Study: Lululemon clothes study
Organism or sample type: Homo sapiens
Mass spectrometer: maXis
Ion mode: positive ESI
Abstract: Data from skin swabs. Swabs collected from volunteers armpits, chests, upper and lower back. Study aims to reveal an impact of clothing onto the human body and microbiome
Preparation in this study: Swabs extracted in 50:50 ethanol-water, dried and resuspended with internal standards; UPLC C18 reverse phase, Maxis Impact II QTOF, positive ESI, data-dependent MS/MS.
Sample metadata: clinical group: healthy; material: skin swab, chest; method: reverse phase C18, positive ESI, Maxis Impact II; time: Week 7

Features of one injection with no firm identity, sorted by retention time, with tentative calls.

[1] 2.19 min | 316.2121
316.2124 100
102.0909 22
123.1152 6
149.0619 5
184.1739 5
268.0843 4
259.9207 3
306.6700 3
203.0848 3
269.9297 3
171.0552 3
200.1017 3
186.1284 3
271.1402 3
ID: Best ion formula, uncertain: C16H30NO5+. A better scan would help confirm this.

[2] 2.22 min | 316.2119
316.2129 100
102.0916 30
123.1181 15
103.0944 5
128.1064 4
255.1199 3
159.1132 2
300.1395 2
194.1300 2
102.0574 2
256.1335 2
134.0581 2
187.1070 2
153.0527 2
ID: Ion C16H30NO5+, likely [M+H]+ of C16H29NO5; structure open. A better scan would help confirm this.
Chance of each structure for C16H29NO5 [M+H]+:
- COC(=O)CCC(=O)OCCN1C(C)(C)CC(O)CC1(C)C, p=9%
- CC1(C)CC(OC(=O)CCCC(=O)O)CC(C)(C)N1CCO (in silico), p=3%
- none of these, p=88%
Peak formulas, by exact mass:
- 102.0916: C5H12NO+
- 123.1181: C9H15+ (C7H15NO5 lost)
- 128.1064: C7H14NO+ (C9H16O4 lost)
- 316.2129: C16H30NO5+ precursor

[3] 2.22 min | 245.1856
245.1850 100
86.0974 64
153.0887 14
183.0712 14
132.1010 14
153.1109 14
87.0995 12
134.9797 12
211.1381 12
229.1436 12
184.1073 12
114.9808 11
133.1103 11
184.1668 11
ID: Ion C12H25N2O3+, likely [M+H]+ of C12H24N2O3; structure open.

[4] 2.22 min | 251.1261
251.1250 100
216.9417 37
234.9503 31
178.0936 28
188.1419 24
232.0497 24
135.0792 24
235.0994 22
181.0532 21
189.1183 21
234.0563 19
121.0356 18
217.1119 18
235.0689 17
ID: Best ion formula, uncertain: C12H20NaO4+. A better scan would help confirm this. Much of the strong signal is not assigned to this ion.

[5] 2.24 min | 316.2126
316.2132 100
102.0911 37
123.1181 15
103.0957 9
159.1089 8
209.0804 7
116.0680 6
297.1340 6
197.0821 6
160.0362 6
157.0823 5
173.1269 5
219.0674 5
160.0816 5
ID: Composition C16H30NO5+; not identified further. A better scan would help confirm this.

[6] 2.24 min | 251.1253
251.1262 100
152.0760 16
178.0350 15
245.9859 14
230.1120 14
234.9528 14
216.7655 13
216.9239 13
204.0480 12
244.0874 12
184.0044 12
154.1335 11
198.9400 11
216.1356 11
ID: Best ion formula, uncertain: C12H20NaO4+. A better scan would help confirm this.

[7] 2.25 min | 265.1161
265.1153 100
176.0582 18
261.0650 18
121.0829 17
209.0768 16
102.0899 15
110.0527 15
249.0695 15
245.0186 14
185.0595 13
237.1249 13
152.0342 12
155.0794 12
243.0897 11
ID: Best ion formula, uncertain: C13H17N2O4+. A better scan would help confirm this.

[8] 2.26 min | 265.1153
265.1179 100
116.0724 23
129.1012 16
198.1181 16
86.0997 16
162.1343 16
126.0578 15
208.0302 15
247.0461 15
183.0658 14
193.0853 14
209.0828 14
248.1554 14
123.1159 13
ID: Composition C11H18N2NaO4+; not identified further. This ion alone may not settle the call.

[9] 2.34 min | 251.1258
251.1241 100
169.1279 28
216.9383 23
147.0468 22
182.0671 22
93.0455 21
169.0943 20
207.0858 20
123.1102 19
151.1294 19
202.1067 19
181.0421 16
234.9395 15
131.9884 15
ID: Best ion formula, uncertain: C12H20NaO4+. A better scan would help confirm this. Much of the strong signal is not assigned to this ion.

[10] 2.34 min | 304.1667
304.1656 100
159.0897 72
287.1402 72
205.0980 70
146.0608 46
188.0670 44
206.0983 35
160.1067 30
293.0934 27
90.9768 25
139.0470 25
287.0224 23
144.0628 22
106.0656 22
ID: Tentatively Val-trp, CC(C)C(N)C(=O)NC(Cc1c[nH]c2ccccc12)C(=O)O or a related isomer (C16H21N3O3, [M+H]+).
Chance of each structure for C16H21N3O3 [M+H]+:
- Val-trp, CC(C)C(N)C(=O)NC(Cc1c[nH]c2ccccc12)C(=O)O, p=31%
- 2-(2-aminopentanoylamino)-3-(1H-indol-3-yl)propanoic acid, CCCC(N)C(=O)NC(Cc1c[nH]c2ccccc12)C(=O)O, p=4%
- none of these, p=65%
Peak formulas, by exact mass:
- 106.0656: C7H8N+ (C9H14N2O3 lost)
- 146.0608: C9H8NO+ (C7H14N2O2 lost)
- 160.1067: C6H14N3O2+ (C10H8O lost)
- 205.0980: C11H13N2O2+ (C5H9NO lost)
- 206.0983: C15H12N+ (CH10N2O3 lost)
- 287.1402: C16H19N2O3+ (NH3 lost)
- 304.1656: C16H22N3O3+ precursor

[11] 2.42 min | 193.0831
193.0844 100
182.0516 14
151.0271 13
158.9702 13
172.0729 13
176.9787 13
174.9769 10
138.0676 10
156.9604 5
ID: Best ion formula, uncertain: C9H14NaO3+. A better scan would help confirm this.

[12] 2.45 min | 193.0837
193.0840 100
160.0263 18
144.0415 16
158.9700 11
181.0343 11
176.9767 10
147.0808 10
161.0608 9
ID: Best ion formula, uncertain: C9H14NaO3+. A better scan would help confirm this.

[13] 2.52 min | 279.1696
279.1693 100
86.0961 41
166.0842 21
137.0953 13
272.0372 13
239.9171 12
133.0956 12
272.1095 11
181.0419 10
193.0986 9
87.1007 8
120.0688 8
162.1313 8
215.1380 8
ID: Best ion formula, uncertain: C15H23N2O3+. A better scan would help confirm this.

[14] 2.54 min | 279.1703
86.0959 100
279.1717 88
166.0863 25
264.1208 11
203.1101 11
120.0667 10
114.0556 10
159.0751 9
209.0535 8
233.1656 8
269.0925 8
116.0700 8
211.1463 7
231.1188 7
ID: Ion C15H23N2O3+, likely [M+H]+ of C15H22N2O3; structure open.
Peak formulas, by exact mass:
- 86.0959: C5H12N+ (C10H11NO3 lost)
- 114.0556: C5H8NO2+ (C10H15NO lost)
- 116.0700: C5H10NO2+ (C10H13NO lost)
- 120.0667: C4H10NO3+ (C11H13N lost)
- 159.0751: C6H11N2O3+ (C9H12 lost)
- 166.0863: C9H12NO2+ (C6H11NO lost)
- 211.1463: C11H19N2O2+ (C4H4O lost)
- 233.1656: C14H21N2O+ (CH2O2 lost)
- 279.1717: C15H23N2O3+ precursor

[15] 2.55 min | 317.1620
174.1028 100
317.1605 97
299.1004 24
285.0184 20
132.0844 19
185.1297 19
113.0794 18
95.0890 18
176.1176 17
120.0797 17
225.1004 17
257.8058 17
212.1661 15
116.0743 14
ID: Tentative formulas, best first: C14H26N2O4P+ 0.41.

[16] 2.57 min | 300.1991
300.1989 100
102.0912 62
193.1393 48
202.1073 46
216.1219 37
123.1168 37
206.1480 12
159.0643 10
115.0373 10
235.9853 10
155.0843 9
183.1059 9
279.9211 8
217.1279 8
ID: No annotation.

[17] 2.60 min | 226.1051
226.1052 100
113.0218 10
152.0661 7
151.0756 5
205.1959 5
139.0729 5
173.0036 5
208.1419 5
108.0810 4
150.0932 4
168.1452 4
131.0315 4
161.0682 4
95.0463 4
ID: Composition C9H17NNaO4+; not identified further. This ion alone may not settle the call.

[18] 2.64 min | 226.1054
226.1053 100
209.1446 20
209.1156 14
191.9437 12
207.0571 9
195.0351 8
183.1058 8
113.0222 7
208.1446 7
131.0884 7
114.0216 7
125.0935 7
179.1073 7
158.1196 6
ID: Composition C9H17NNaO4+; not identified further. This ion alone may not settle the call.

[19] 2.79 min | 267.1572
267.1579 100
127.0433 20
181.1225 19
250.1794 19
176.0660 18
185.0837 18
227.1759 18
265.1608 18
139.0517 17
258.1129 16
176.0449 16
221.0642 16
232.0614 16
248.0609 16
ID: Best ion formula, uncertain: C15H23O4+. A better scan would help confirm this. Much of the strong signal is not assigned to this ion.

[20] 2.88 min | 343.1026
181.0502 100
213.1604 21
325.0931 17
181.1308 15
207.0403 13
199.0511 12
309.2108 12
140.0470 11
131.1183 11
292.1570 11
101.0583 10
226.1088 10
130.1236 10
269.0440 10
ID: Best ion formula, uncertain: C15H19O9+. A better scan would help confirm this.
Peak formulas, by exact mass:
- 101.0583: C5H9O2+
- 181.0502: C9H9O4+ (C6H10O5 lost)
- 325.0931: C15H17O8+ (H2O lost)

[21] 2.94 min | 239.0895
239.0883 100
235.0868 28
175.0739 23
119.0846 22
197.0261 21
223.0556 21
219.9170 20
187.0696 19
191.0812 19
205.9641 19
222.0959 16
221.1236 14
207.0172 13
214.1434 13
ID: Best ion formula, uncertain: C10H16NaO5+. This ion alone may not settle the call.

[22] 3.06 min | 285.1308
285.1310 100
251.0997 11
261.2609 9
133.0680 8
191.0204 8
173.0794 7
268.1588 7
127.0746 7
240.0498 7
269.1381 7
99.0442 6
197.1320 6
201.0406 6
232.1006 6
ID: Best ion formula, uncertain: C12H22NaO6+. This ion alone may not settle the call.

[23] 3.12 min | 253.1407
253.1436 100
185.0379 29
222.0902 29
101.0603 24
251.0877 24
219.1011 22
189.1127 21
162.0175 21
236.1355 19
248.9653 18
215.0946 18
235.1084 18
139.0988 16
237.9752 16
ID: Best ion formula, uncertain: C12H22NaO4+. A better scan would help confirm this. Much of the strong signal is not assigned to this ion.

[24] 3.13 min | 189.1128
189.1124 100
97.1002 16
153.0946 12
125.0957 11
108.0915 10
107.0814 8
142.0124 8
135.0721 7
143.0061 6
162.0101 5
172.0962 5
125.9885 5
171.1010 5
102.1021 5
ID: Ion C9H17O4+, likely [M+H]+ of C9H16O4; structure open.

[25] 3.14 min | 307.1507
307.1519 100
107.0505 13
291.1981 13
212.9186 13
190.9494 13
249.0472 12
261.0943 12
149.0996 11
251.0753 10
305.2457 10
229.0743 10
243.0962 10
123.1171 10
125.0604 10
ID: Best ion formula, uncertain: C17H23O5+. A better scan would help confirm this.

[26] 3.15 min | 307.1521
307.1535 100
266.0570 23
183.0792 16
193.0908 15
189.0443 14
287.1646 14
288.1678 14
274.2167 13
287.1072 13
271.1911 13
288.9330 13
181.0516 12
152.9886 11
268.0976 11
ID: Best ion formula, uncertain: C17H23O5+. A better scan would help confirm this. Much of the strong signal is not assigned to this ion.

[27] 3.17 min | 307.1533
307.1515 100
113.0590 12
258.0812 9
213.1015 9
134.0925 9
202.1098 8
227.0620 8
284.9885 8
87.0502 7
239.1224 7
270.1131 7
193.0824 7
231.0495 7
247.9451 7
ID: Best ion formula, uncertain: C17H23O5+. A better scan would help confirm this.

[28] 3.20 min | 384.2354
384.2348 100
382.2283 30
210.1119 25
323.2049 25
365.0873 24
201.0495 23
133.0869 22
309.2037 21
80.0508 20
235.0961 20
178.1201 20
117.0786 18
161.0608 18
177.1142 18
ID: Ion C18H35NNaO6+, likely [M+Na]+ of C18H35NO6; structure open. This ion alone may not settle the call.
Peak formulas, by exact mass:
- 80.0508: C5H6N+
- 133.0869: C6H13O3+
- 161.0608: C10H9O2+
- 178.1201: C9H17NNaO+
- 309.2037: C16H30NaO4+ (C2H5NO2 lost)

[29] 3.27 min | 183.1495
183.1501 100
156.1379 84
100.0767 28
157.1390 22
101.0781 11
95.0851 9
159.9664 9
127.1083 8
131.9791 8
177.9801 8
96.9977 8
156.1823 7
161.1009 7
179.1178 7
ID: Ion C10H19N2O+, likely [M+H]+ of C10H18N2O; structure open. A better scan would help confirm this.
Peak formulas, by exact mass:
- 95.0851: C7H11+ (C3H8N2O lost)
- 100.0767: C5H10NO+ (C5H9N lost)
- 156.1379: C9H18NO+ (HCN lost)
- 183.1501: C10H19N2O+ precursor
